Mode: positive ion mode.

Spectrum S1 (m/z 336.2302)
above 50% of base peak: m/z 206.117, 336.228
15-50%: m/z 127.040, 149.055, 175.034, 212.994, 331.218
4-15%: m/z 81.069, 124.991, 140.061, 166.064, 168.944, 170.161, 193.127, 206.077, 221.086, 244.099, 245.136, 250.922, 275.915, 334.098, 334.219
Composition C18H30N3O3+; not identified further. This scan alone may not settle the call. Elutes at 1.4 min.

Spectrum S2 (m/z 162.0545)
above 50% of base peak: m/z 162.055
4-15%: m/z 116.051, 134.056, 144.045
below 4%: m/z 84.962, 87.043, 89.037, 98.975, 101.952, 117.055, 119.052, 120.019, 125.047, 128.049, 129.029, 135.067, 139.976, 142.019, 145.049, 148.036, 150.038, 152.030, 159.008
Mass differences fit H2O to 144.045. Ion C9H8NO2+, likely [M+H]+ of C9H7NO2; structure open. Elutes at 1.5 min.

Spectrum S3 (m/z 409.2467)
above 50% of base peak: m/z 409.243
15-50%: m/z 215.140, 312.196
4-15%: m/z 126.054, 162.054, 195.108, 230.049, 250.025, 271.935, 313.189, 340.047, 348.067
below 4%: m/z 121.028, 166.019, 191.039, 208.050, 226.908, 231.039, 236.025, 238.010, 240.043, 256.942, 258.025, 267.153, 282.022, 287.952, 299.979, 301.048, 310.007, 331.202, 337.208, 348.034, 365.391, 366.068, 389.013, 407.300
Ion formula probably C20H33N4O5+. This scan alone may not settle the call. Elutes at 1.6 min.

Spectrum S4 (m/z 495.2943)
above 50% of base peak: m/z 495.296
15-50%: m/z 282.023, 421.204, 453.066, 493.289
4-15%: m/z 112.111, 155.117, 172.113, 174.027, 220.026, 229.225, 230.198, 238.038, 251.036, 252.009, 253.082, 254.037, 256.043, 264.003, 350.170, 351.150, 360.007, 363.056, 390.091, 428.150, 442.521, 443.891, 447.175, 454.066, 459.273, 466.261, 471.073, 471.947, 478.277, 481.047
Mass differences fit 2 H2O to 459.273. Low-mass fragments fit 172.113 C12H14N+, 112.111 C7H14N+. Elutes at 1.6 min.

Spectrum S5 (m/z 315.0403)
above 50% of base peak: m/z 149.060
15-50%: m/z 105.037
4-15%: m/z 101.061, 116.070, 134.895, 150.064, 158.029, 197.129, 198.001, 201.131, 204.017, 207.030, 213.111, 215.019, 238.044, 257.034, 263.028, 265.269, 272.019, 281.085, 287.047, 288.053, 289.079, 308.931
Formula candidates: C10H11N4O6S+, score 0.20. Elutes at 1.9 min.

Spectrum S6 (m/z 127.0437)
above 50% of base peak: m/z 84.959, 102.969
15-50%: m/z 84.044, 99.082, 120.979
Reads as inorganic or metal-containing ion. Elutes at 2.0 min.

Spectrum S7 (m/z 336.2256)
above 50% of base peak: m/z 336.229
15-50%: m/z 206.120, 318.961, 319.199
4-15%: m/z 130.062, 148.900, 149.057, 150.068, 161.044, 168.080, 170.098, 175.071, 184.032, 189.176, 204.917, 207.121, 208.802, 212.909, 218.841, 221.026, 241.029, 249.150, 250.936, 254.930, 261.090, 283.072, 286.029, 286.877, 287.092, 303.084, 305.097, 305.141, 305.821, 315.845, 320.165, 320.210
Mass differences fit NH3 to 319.199. Ion formula probably C18H30N3O3+. This scan alone may not settle the call. Elutes at 2.0 min.

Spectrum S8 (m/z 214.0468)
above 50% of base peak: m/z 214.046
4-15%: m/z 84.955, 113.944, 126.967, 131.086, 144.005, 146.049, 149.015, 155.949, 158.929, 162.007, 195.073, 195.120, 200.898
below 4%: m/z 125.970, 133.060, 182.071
Composition C10H9NNaO3+; not identified further. Another ion of the same compound would help confirm this. Elutes at 2.1 min.

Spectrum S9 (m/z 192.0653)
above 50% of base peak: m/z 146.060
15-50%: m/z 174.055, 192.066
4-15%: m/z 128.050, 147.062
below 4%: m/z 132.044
Mass differences fit H2O to 174.055, CH2O2 to 146.060. Likely (2-oxo-2,3-dihydro-1H-indol-3-yl)acetic acid, O=C(O)CC1C(O)=Nc2ccccc21 (C10H9NO3, [M+H]+). Class: Indoles and derivatives. Elutes at 2.2 min.
Chance of each structure for C10H9NO3 [M+H]+: (2-oxo-2,3-dihydro-1H-indol-3-yl)acetic acid, O=C(O)CC1C(O)=Nc2ccccc21 (78%) | 4-hydroxy-1,2-dihydroquinoline-2-carboxylic acid, O=C(O)C1C=C(O)c2ccccc2N1 (3%) | other (19%)

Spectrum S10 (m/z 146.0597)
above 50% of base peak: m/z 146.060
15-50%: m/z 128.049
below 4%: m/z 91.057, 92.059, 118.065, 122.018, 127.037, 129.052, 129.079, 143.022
Mass differences fit H2O to 128.049, CO to 118.065. Ion formula probably C9H8NO+. This scan alone may not settle the call. Elutes at 2.2 min.

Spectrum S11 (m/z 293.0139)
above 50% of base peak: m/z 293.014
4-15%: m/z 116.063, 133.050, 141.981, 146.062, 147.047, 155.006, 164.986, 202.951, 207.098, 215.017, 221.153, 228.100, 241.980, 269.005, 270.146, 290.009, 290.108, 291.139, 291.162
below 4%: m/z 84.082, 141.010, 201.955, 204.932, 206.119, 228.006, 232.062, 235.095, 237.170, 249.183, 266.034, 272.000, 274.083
Ion formula probably C9H10N4NaO2S2+. This scan alone may not settle the call. Elutes at 2.2 min.

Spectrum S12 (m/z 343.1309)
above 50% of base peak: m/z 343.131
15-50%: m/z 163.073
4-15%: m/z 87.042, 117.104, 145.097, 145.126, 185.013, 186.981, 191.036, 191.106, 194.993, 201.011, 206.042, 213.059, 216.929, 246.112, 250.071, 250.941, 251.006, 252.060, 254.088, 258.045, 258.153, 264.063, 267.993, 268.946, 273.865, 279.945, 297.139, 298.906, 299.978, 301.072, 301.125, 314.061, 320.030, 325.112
Ion formula probably C18H19N2O5+. This scan alone may not settle the call. Elutes at 2.3 min.

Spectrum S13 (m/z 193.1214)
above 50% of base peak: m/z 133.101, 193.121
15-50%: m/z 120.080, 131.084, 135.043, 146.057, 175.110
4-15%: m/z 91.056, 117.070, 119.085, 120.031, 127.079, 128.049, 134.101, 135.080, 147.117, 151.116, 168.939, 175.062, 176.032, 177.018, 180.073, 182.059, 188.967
Mass differences fit H2O to 175.110, C2H4O2 to 133.101. Low-mass fragments fit 147.117 C11H15+, 133.101 C10H13+, 119.085 C9H11+, 117.070 C9H9+. Formula candidates: C12H17O2+, score 0.30. Elutes at 2.3 min.

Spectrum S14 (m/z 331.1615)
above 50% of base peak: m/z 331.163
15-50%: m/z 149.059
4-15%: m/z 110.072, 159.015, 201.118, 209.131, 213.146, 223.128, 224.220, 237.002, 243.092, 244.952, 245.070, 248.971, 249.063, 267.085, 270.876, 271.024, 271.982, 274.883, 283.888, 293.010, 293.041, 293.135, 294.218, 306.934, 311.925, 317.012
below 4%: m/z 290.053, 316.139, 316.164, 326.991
Ion formula probably C16H24N2NaO4+. This scan alone may not settle the call. Elutes at 2.3 min.

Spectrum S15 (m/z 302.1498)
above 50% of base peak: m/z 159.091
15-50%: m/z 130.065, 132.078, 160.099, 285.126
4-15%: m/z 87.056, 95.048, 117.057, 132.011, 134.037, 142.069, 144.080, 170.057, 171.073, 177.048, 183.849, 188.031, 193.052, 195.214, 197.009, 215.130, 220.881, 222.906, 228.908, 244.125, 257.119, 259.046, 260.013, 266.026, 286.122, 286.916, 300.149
[M+H]+ of C16H19N3O3; a weak lead is trp-pro, NC(Cc1c[nH]c2ccccc12)C(=O)N1CCCC1C(=O)O or something close to it. Class: Carboxylic acids and derivatives. Elutes at 2.3 min.
Chance of each structure for C16H19N3O3 [M+H]+: trp-pro, NC(Cc1c[nH]c2ccccc12)C(=O)N1CCCC1C(=O)O (38%) | other (62%)

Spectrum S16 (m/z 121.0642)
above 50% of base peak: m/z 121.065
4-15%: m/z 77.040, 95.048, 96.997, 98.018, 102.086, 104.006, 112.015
Ion formula probably C8H9O+. Elutes at 2.4 min.

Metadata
Species: Homo sapiens
MS platform: impact
Sample: time: day 18; method: C18 reverse phase, ESI positive, Maxis Impact HD; material: feces; extract: ethanol-water (9:1); clinical group: healthy
Study: Malawi Legume Study
Tags: Stool, metabolomics
